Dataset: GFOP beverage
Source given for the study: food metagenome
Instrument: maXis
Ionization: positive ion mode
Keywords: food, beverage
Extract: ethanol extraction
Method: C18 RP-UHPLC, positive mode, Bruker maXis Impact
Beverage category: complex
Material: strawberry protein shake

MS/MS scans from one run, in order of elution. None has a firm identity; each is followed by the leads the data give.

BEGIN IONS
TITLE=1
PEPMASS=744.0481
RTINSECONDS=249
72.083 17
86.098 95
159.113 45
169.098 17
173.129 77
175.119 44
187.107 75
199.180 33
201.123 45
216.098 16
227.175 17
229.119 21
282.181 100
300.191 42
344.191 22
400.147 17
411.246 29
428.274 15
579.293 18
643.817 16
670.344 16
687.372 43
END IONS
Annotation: Low-mass fragments fit 169.098 C8H13N2O2+, 159.113 C7H15N2O2+, 86.098 C5H12N+.

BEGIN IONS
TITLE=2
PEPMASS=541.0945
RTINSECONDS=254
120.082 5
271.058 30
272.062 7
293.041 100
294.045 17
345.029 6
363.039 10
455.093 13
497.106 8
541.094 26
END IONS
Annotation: [M+Na]+ of C24H22O13; probably Malonylgenistin, O=C(O)CC(=O)OCC1OC(Oc2cc(O)c3c(=O)c(-c4ccc(O)cc4)coc3c2)C(O)C(O)C1O or a near isomer. (p = 0.75).
Ranked candidates for C24H22O13 [M+Na]+: Malonylgenistin, O=C(O)CC(=O)OCC1OC(Oc2cc(O)c3c(=O)c(-c4ccc(O)cc4)coc3c2)C(O)C(O)C1O 0.23; O=C(O)CC(=O)OCC1OC(Oc2cc(O)c3c(=O)cc(-c4ccc(O)cc4)oc3c2)C(O)C(O)C1O 0.16; not listed 0.61
Peak formulas, by exact mass: 271.058: C13H12NaO5+; 293.041: C15H10NaO5+; 497.106: C23H22NaO11+ (CO2 lost); 541.094: precursor

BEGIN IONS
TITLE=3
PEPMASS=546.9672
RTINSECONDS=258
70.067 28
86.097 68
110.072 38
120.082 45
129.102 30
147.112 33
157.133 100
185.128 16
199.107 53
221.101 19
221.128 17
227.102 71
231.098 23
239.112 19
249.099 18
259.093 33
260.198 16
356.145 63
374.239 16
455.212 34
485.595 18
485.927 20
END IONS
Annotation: Low-mass fragments fit 120.082 C8H10N+, 86.097 C5H12N+.

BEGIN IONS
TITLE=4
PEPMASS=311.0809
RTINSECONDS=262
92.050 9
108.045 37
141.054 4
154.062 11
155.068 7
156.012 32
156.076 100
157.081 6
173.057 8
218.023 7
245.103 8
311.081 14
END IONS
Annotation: Likely Sulfadimethoxine, COc1cc(NS(=O)(=O)c2ccc(N)cc2)nc(OC)n1 (C12H14N4O4S, [M+H]+). Likely class: Benzene and substituted derivatives. (p = 0.79).
Ranked candidates for C12H14N4O4S [M+H]+: Sulfadimethoxine, COc1cc(NS(=O)(=O)c2ccc(N)cc2)nc(OC)n1 0.79; sulphamoprine, COc1cc(OC)nc(NS(=O)(=O)c2ccc(N)cc2)n1 0.09; Sulfadoxine, COc1ncnc(NS(=O)(=O)c2ccc(N)cc2)c1OC 0.05; not listed 0.07
Peak formulas, by exact mass: 92.050: C6H6N+; 108.045: C6H6NO+; 154.062: C6H8N3O2+ (C6H7NO2S lost); 156.012: C6H6NO2S+ (C6H9N3O2 lost); 156.076: C6H10N3O2+ (C6H5NO2S lost); 218.023: C6H8N3O4S+ (C6H7N lost); 245.103: C12H13N4O2+ (H2O2S lost); 311.081: precursor

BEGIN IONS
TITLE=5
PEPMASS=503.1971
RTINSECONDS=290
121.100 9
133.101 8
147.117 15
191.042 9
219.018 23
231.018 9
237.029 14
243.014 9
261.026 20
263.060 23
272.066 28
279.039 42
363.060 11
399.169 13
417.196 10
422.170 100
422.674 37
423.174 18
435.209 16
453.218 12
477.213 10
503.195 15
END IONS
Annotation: Neutral losses: C3H2O3 to 417.196. Low-mass fragments fit 147.117 C11H15+, 133.101 C10H13+.

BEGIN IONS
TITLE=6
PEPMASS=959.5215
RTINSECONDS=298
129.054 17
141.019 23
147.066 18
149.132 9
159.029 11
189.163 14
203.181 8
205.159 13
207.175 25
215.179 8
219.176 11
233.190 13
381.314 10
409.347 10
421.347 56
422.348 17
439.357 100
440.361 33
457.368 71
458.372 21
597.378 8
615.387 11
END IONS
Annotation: [M+H]+ of C48H78O19; a weak lead is CC1OC(OC2C(OC3C(OC4CCC5(C)C(CCC6(C)C5CC=C5C7CC(C)(CO)CC(O)C7(C)CCC56C)C4(C)CO)OC(C(=O)O)C(O)C3O)OC(CO)C(O)C2O)C(O)C(O)C1O or something close to it. (p = 0.53).
Ranked candidates for C48H78O19 [M+H]+: CC1OC(OC2C(OC3C(OC4CCC5(C)C(CCC6(C)C5CC=C5C7CC(C)(CO)CC(O)C7(C)CCC56C)C4(C)CO)OC(C(=O)O)C(O)C3O)OC(CO)C(O)C2O)C(O)C(O)C1O 0.26; soyasaponin A3, CC1OC(OC2C(OC3C(OC4CCC5(C)C(CCC6(C)C5CC=C5C7CC(C)(C)C(O)C(O)C7(C)CCC56C)C4(C)CO)OC(C(=O)O)C(O)C3O)OC(CO)C(O)C2O)C(O)C(O)C1O 0.11; CC1OC(OC2C(OC3C(OC4CCC5(C)C(CCC6(C)C5CC=C5C7CC(C)(CO)C(C)C(O)C7(C)CCC56C)C4CO)OC(C(=O)O)C(O)C3O)OC(CO)C(O)C2O)C(O)C(O)C1O 0.05; not listed 0.58
Peak formulas, by exact mass: 129.054: C6H9O3+; 141.019: C6H5O4+; 147.066: C6H11O4+; 149.132: C11H17+; 159.029: C6H7O5+; 189.163: C14H21+; 205.159: C14H21O+; 207.175: C14H23O+; 215.179: C16H23+; 219.176: C15H23O+; 233.190: C16H25O+; 381.314: C27H41O+; 409.347: C29H45O+; 421.347: C30H45O+; 439.357: C30H47O2+; 457.368: C30H49O3+; 597.378: C36H53O7+; 615.387: C36H55O8+

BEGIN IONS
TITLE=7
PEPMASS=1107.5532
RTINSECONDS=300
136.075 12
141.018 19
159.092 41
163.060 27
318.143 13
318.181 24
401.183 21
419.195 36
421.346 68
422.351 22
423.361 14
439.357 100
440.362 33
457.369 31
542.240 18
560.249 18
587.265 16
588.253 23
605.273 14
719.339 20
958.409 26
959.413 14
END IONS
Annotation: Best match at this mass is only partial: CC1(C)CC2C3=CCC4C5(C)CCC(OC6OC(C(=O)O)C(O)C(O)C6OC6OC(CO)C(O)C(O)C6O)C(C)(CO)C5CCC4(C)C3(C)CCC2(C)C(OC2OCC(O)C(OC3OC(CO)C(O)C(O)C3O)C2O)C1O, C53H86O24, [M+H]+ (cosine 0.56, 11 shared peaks). Low-mass fragments fit 159.092 C10H11N2+.

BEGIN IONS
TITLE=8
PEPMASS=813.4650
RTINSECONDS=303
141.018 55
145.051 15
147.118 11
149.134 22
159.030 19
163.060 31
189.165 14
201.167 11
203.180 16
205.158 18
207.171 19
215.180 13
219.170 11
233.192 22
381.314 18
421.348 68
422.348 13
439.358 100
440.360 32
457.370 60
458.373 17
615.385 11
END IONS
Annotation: [M+H]+ of C42H68O15; a weak lead is Kudzusaponin SA1, CC1(C)CC2C3=CCC4C5(C)CCC(OC6OC(C(=O)O)C(O)C(O)C6OC6OC(CO)C(O)C(O)C6O)C(C)(CO)C5CCC4(C)C3(C)CCC2(C)C(O)C1O or something close to it. (p = 0.52).
Ranked candidates for C42H68O15 [M+H]+: Kudzusaponin SA1, CC1(C)CC2C3=CCC4C5(C)CCC(OC6OC(C(=O)O)C(O)C(O)C6OC6OC(CO)C(O)C(O)C6O)C(C)(CO)C5CCC4(C)C3(C)CCC2(C)C(O)C1O 0.35; CC1(CO)CCC2(CO)C(O)CC3(C)C(=CCC4C5(C)CCC(OC6OC(C(=O)O)C(O)C(OC7OC(CO)C(O)C(O)C7O)C6O)C(C)(C)C5CCC43C)C2C1 0.04; CC1(CO)CC(O)C2(C)CCC3(C)C(=CCC4C5(C)CCC(OC6OC(C(=O)O)C(O)C(O)C6OC6OC(CO)C(O)C(O)C6O)C(C)(CO)C5CCC43C)C2C1 0.04; not listed 0.57
Peak formulas, by exact mass: 141.018: C6H5O4+; 145.051: C6H9O4+; 147.118: C11H15+; 163.060: C6H11O5+; 203.180: C15H23+; 215.180: C16H23+; 381.314: C27H41O+; 421.348: C30H45O+; 439.358: C30H47O2+; 457.370: C30H49O3+

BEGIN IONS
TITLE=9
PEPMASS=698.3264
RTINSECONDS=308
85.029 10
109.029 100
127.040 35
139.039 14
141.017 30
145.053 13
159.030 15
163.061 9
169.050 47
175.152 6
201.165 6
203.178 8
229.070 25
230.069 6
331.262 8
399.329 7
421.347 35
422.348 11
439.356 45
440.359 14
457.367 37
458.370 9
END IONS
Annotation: Low-mass fragments fit 127.040 C6H7O3+, 109.029 C6H5O2+, 85.029 C4H5O2+.

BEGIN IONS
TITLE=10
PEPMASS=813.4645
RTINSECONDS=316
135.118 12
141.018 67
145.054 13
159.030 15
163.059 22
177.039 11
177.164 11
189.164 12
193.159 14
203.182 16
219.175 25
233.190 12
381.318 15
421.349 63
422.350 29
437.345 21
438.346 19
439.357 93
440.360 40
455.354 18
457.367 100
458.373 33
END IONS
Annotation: [M+H]+ of C42H68O15; a weak lead is Kudzusaponin SA1, CC1(C)CC2C3=CCC4C5(C)CCC(OC6OC(C(=O)O)C(O)C(O)C6OC6OC(CO)C(O)C(O)C6O)C(C)(CO)C5CCC4(C)C3(C)CCC2(C)C(O)C1O or something close to it. (p = 0.52).
Ranked candidates for C42H68O15 [M+H]+: Kudzusaponin SA1, CC1(C)CC2C3=CCC4C5(C)CCC(OC6OC(C(=O)O)C(O)C(O)C6OC6OC(CO)C(O)C(O)C6O)C(C)(CO)C5CCC4(C)C3(C)CCC2(C)C(O)C1O 0.35; CC1(CO)CCC2(CO)C(O)CC3(C)C(=CCC4C5(C)CCC(OC6OC(C(=O)O)C(O)C(OC7OC(CO)C(O)C(O)C7O)C6O)C(C)(C)C5CCC43C)C2C1 0.04; CC1(CO)CC(O)C2(C)CCC3(C)C(=CCC4C5(C)CCC(OC6OC(C(=O)O)C(O)C(O)C6OC6OC(CO)C(O)C(O)C6O)C(C)(CO)C5CCC43C)C2C1 0.04; not listed 0.57
Peak formulas, by exact mass: 141.018: C6H5O4+; 159.030: C6H7O5+; 177.039: C6H9O6+; 177.164: C13H21+; 189.164: C14H21+; 193.159: C13H21O+; 219.175: C15H23O+; 233.190: C16H25O+; 381.318: C27H41O+; 421.349: C30H45O+; 437.345: C30H45O2+; 439.357: C30H47O2+; 455.354: C30H47O3+; 457.367: C30H49O3+

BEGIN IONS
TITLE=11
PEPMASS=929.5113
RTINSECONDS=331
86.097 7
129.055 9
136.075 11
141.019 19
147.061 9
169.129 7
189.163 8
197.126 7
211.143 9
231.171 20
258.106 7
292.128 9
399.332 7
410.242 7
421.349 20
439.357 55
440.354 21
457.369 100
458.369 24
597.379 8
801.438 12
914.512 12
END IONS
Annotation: Low-mass fragments fit 129.055 C6H9O3+, 86.097 C5H12N+.

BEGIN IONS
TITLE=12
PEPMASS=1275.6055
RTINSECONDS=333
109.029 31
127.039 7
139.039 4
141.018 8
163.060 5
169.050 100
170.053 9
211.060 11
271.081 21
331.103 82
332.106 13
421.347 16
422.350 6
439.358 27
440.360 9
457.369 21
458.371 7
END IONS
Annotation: [M+H]+ of C61H94O28; probably Soyasaponin Af, CC(=O)OCC1OC(OC2C(O)COC(OC3C(O)C(C)(C)CC4C5=CCC6C7(C)CCC(OC8OC(C(=O)O)C(O)C(O)C8OC8OC(CO)C(O)C(O)C8O)C(C)(CO)C7CCC6(C)C5(C)CCC43C)C2O)C(OC(C)=O)C(OC(C)=O)C1OC(C)=O or a near isomer. Likely class: Organooxygen compounds. (p = 0.78).
Ranked candidates for C61H94O28 [M+H]+: Soyasaponin Af, CC(=O)OCC1OC(OC2C(O)COC(OC3C(O)C(C)(C)CC4C5=CCC6C7(C)CCC(OC8OC(C(=O)O)C(O)C(O)C8OC8OC(CO)C(O)C(O)C8O)C(C)(CO)C7CCC6(C)C5(C)CCC43C)C2O)C(OC(C)=O)C(OC(C)=O)C1OC(C)=O 0.78; not listed 0.22
Peak formulas, by exact mass: 109.029: C6H5O2+; 127.039: C6H7O3+; 139.039: C7H7O3+; 141.018: C6H5O4+; 163.060: C6H11O5+; 169.050: C8H9O4+; 211.060: C10H11O5+; 271.081: C12H15O7+; 331.103: C14H19O9+; 421.347: C30H45O+; 439.358: C30H47O2+; 457.369: C30H49O3+

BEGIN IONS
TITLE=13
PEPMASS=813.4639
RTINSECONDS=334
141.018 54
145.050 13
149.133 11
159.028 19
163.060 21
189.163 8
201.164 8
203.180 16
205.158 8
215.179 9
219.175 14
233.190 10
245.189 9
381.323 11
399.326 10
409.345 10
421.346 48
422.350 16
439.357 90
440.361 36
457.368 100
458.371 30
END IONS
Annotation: [M+H]+ of C42H68O15; a weak lead is Kudzusaponin SA1, CC1(C)CC2C3=CCC4C5(C)CCC(OC6OC(C(=O)O)C(O)C(O)C6OC6OC(CO)C(O)C(O)C6O)C(C)(CO)C5CCC4(C)C3(C)CCC2(C)C(O)C1O or something close to it. (p = 0.52).
Ranked candidates for C42H68O15 [M+H]+: Kudzusaponin SA1, CC1(C)CC2C3=CCC4C5(C)CCC(OC6OC(C(=O)O)C(O)C(O)C6OC6OC(CO)C(O)C(O)C6O)C(C)(CO)C5CCC4(C)C3(C)CCC2(C)C(O)C1O 0.35; CC1(CO)CCC2(CO)C(O)CC3(C)C(=CCC4C5(C)CCC(OC6OC(C(=O)O)C(O)C(OC7OC(CO)C(O)C(O)C7O)C6O)C(C)(C)C5CCC43C)C2C1 0.04; CC1(CO)CC(O)C2(C)CCC3(C)C(=CCC4C5(C)CCC(OC6OC(C(=O)O)C(O)C(O)C6OC6OC(CO)C(O)C(O)C6O)C(C)(CO)C5CCC43C)C2C1 0.04; not listed 0.57
Peak formulas, by exact mass: 141.018: C6H5O4+; 145.050: C6H9O4+; 149.133: C11H17+; 163.060: C6H11O5+; 189.163: C14H21+; 201.164: C15H21+; 203.180: C15H23+; 205.158: C14H21O+; 215.179: C16H23+; 219.175: C15H23O+; 233.190: C16H25O+; 245.189: C17H25O+; 399.326: C27H43O2+; 421.346: C30H45O+; 439.357: C30H47O2+; 457.368: C30H49O3+

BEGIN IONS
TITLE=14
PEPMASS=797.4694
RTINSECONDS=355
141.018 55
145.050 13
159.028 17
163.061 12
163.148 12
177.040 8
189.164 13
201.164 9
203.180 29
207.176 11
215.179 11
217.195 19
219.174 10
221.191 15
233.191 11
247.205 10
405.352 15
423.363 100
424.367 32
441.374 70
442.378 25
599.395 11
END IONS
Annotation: [M+H]+ of C42H68O14; a weak lead is Soyasaponin III, CC1(C)CC(O)C2(C)CCC3(C)C(=CCC4C5(C)CCC(OC6OC(C(=O)O)C(O)C(O)C6OC6OC(CO)C(O)C(O)C6O)C(C)(CO)C5CCC43C)C2C1 or something close to it. Likely class: Prenol lipids. (p = 0.69).
Ranked candidates for C42H68O14 [M+H]+: Soyasaponin III, CC1(C)CC(O)C2(C)CCC3(C)C(=CCC4C5(C)CCC(OC6OC(C(=O)O)C(O)C(O)C6OC6OC(CO)C(O)C(O)C6O)C(C)(CO)C5CCC43C)C2C1 0.69; CC1(C)CC2C3=CCC4C5(C)CCC(OC6OC(C(=O)O)C(O)C(O)C6OC6OC(CO)C(O)C(O)C6O)C(C)(CO)C5CCC4(C)C3(C)CCC2(C)CC1O 0.07; not listed 0.24
Peak formulas, by exact mass: 141.018: C6H5O4+; 145.050: C6H9O4+; 159.028: C6H7O5+; 163.061: C6H11O5+; 163.148: C12H19+; 177.040: C6H9O6+; 189.164: C14H21+; 201.164: C15H21+; 203.180: C15H23+; 207.176: C14H23O+; 215.179: C16H23+; 217.195: C16H25+; 219.174: C15H23O+; 221.191: C15H25O+; 233.191: C16H25O+; 247.205: C17H27O+; 405.352: C30H45+; 423.363: C30H47O+; 441.374: C30H49O2+; 599.395: C36H55O7+ (C6H14O7 lost)

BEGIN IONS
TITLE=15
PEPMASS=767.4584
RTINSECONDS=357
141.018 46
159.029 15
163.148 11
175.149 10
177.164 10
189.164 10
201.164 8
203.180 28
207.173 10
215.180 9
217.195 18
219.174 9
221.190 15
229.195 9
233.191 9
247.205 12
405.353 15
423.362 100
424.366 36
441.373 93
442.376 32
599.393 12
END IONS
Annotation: [M+H]+ of C41H66O13; probably Soyasaponin IV, CC1(C)CC(O)C2(C)CCC3(C)C(=CCC4C5(C)CCC(OC6OC(C(=O)O)C(O)C(O)C6OC6OCC(O)C(O)C6O)C(C)(CO)C5CCC43C)C2C1 or a near isomer. (p = 0.85).
Ranked candidates for C41H66O13 [M+H]+: Soyasaponin IV, CC1(C)CC(O)C2(C)CCC3(C)C(=CCC4C5(C)CCC(OC6OC(C(=O)O)C(O)C(O)C6OC6OCC(O)C(O)C6O)C(C)(CO)C5CCC43C)C2C1 0.31; CC1(C)CC(O)C2(C)CCC3(C)C(=CCC4C5(C)CCC(OC6OC(C(=O)O)C(O)C(O)C6OC6OC(CO)C(O)C6O)C(C)(CO)C5CCC43C)C2C1 0.05; not listed 0.64
Peak formulas, by exact mass: 141.018: C6H5O4+; 159.029: C6H7O5+; 163.148: C12H19+; 175.149: C13H19+; 177.164: C13H21+; 189.164: C14H21+; 201.164: C15H21+; 203.180: C15H23+; 215.180: C16H23+; 217.195: C16H25+; 219.174: C15H23O+; 221.190: C15H25O+; 229.195: C17H25+; 233.191: C16H25O+; 247.205: C17H27O+; 405.353: C30H45+; 423.362: C30H47O+; 441.373: C30H49O2+; 599.393: C36H55O7+ (C5H12O6 lost)

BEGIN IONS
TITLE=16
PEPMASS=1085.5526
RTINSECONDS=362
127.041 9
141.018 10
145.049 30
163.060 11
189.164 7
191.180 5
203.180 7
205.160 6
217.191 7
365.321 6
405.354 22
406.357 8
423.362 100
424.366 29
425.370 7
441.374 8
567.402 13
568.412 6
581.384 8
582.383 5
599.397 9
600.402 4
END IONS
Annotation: [M+H]+ of C54H84O22; a weak lead is CC1=C(O)C(=O)CC(OC2CC(C)(C)CC3C4=CCC5C6(C)CCC(OC7OC(C(=O)O)C(O)C(O)C7OC7OC(CO)C(O)C(O)C7OC7OC(CO)C(O)C(O)C7O)C(C)(CO)C6CCC5(C)C4(C)CCC23C)O1 or something close to it. Likely class: Prenol lipids. (p = 0.70).
Ranked candidates for C54H84O22 [M+H]+: CC1=C(O)C(=O)CC(OC2CC(C)(C)CC3C4=CCC5C6(C)CCC(OC7OC(C(=O)O)C(O)C(O)C7OC7OC(CO)C(O)C(O)C7OC7OC(CO)C(O)C(O)C7O)C(C)(CO)C6CCC5(C)C4(C)CCC23C)O1 0.70; CC1=C(O)C(=O)CC(OC23CCC(C)(C)CC2C2=CCC4C5(C)CCC(OC6OC(C(=O)O)C(O)C(O)C6OC6OC(CO)C(O)C(O)C6OC6OC(CO)C(O)C(O)C6O)C(C)(CO)C5CCC4(C)C2(C)CC3C)O1 0.07; not listed 0.23
Peak formulas, by exact mass: 141.018: C6H5O4+; 145.049: C6H9O4+; 163.060: C6H11O5+; 189.164: C14H21+; 191.180: C14H23+; 203.180: C15H23+; 205.160: C14H21O+; 365.321: C27H41+; 405.354: C30H45+; 423.362: C30H47O+; 441.374: C30H49O2+; 599.397: C36H55O7+

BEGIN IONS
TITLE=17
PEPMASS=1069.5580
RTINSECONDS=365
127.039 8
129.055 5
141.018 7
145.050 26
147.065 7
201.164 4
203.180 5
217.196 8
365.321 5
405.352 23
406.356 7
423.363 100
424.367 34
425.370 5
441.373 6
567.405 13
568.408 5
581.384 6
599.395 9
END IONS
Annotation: [M+H]+ of C54H84O21; probably Soyasaponin bg, CC1=C(O)C(=O)CC(OC2CC(C)(C)CC3C4=CCC5C6(C)CCC(OC7OC(C(=O)O)C(O)C(O)C7OC7OC(CO)C(O)C(O)C7OC7OC(C)C(O)C(O)C7O)C(C)(CO)C6CCC5(C)C4(C)CCC23C)O1 or a near isomer. (p = 0.72).
Ranked candidates for C54H84O21 [M+H]+: Soyasaponin bg, CC1=C(O)C(=O)CC(OC2CC(C)(C)CC3C4=CCC5C6(C)CCC(OC7OC(C(=O)O)C(O)C(O)C7OC7OC(CO)C(O)C(O)C7OC7OC(C)C(O)C(O)C7O)C(C)(CO)C6CCC5(C)C4(C)CCC23C)O1 0.72; not listed 0.28
Peak formulas, by exact mass: 127.039: C6H7O3+; 129.055: C6H9O3+; 141.018: C6H5O4+; 145.050: C6H9O4+; 147.065: C6H11O4+; 201.164: C15H21+; 203.180: C15H23+; 217.196: C16H25+; 365.321: C27H41+; 405.352: C30H45+; 423.363: C30H47O+; 441.373: C30H49O2+; 599.395: C36H55O7+

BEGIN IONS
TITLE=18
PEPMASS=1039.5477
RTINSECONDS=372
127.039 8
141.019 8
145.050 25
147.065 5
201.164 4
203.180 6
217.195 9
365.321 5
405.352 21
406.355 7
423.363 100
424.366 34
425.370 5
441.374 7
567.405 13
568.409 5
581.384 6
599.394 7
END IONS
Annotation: [M+H]+ of C53H82O20; probably 3-Rha(1-2)Ara(1-2)GluA-22-DDMP Soyasaponenol B (NMR), CC1=C(O)C(=O)CC(OC2CC(C)(C)CC3C4=CCC5C6(C)CCC(OC7OC(C(=O)O)C(O)C(O)C7OC7OCC(O)C(O)C7OC7OC(C)C(O)C(O)C7O)C(C)(CO)C6CCC5(C)C4(C)CCC23C)O1 or a near isomer. Likely class: Organooxygen compounds. (p = 0.80).
Ranked candidates for C53H82O20 [M+H]+: 3-Rha(1-2)Ara(1-2)GluA-22-DDMP Soyasaponenol B (NMR), CC1=C(O)C(=O)CC(OC2CC(C)(C)CC3C4=CCC5C6(C)CCC(OC7OC(C(=O)O)C(O)C(O)C7OC7OCC(O)C(O)C7OC7OC(C)C(O)C(O)C7O)C(C)(CO)C6CCC5(C)C4(C)CCC23C)O1 0.80; not listed 0.20
Peak formulas, by exact mass: 127.039: C6H7O3+; 141.019: C6H5O4+; 145.050: C6H9O4+; 147.065: C6H11O4+; 201.164: C15H21+; 203.180: C15H23+; 217.195: C16H25+; 365.321: C27H41+; 405.352: C30H45+; 423.363: C30H47O+; 441.374: C30H49O2+; 581.384: C36H53O6+; 599.394: C36H55O7+

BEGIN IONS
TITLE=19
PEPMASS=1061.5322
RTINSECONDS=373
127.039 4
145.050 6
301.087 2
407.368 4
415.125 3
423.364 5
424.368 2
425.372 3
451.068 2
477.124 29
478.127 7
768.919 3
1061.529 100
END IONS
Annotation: [M+Na]+ of C53H82O20; a weak lead is 3-Rha(1-2)Ara(1-2)GluA-22-DDMP Soyasaponenol B (NMR), CC1=C(O)C(=O)CC(OC2CC(C)(C)CC3C4=CCC5C6(C)CCC(OC7OC(C(=O)O)C(O)C(O)C7OC7OCC(O)C(O)C7OC7OC(C)C(O)C(O)C7O)C(C)(CO)C6CCC5(C)C4(C)CCC23C)O1 or something close to it. Likely class: Organooxygen compounds. (p = 0.58).
Ranked candidates for C53H82O20 [M+Na]+: 3-Rha(1-2)Ara(1-2)GluA-22-DDMP Soyasaponenol B (NMR), CC1=C(O)C(=O)CC(OC2CC(C)(C)CC3C4=CCC5C6(C)CCC(OC7OC(C(=O)O)C(O)C(O)C7OC7OCC(O)C(O)C7OC7OC(C)C(O)C(O)C7O)C(C)(CO)C6CCC5(C)C4(C)CCC23C)O1 0.42; not listed 0.58
Peak formulas, by exact mass: 127.039: C6H7O3+; 145.050: C6H9O4+; 301.087: C20H13O3+; 407.368: C30H47+; 415.125: C18H23O11+; 423.364: C30H47O+; 451.068: C23H15O10+; 1061.529: precursor

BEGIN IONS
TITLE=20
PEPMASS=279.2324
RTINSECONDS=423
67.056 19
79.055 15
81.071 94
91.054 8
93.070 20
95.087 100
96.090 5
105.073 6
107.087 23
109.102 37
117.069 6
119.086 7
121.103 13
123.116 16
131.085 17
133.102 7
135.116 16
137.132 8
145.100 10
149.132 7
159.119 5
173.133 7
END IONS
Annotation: Best ion formula, uncertain: C18H31O2+. May be an in-source fragment. (p = 0.58).
Peak formulas, by exact mass: 79.055: C6H7+; 81.071: C6H9+ (C12H22O2 lost); 91.054: C7H7+ (C11H24O2 lost); 93.070: C7H9+ (C11H22O2 lost); 107.087: C8H11+ (C10H20O2 lost); 109.102: C8H13+ (C10H18O2 lost); 117.069: C9H9+ (C9H22O2 lost); 119.086: C9H11+ (C9H20O2 lost); 123.116: C9H15+ (C9H16O2 lost); 131.085: C10H11+ (C8H20O2 lost); 133.102: C10H13+ (C8H18O2 lost); 137.132: C10H17+ (C8H14O2 lost); 149.132: C11H17+ (C7H14O2 lost)

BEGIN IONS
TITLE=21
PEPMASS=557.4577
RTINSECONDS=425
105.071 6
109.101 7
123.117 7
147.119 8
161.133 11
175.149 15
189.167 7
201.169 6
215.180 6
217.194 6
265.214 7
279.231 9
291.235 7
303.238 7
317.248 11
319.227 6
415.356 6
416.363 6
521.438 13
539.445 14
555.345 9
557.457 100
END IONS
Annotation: Ion formula C36H61O4+; adduct and structure open.

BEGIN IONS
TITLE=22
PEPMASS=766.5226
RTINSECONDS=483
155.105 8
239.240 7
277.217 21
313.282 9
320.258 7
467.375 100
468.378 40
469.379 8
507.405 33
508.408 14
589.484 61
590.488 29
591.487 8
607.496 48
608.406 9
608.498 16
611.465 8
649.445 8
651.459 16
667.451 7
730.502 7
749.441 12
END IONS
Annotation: Best ion formula, uncertain: C39H77NO11P+. (p = 0.55).
Peak formulas, by exact mass: 277.217: C18H29O2+; 320.258: C20H34NO2+; 467.375: C28H51O5+; 507.405: C31H55O5+; 589.484: C37H65O5+ (C2H12NO6P lost); 607.496: C37H67O6+ (C2H10NO5P lost); 611.465: C32H68O8P+ (C7H9NO3 lost); 649.445: C34H66O9P+ (C5H11NO2 lost); 651.459: C34H68O9P+ (C5H9NO2 lost); 730.502: C39H73NO9P+ (2 H2O lost)
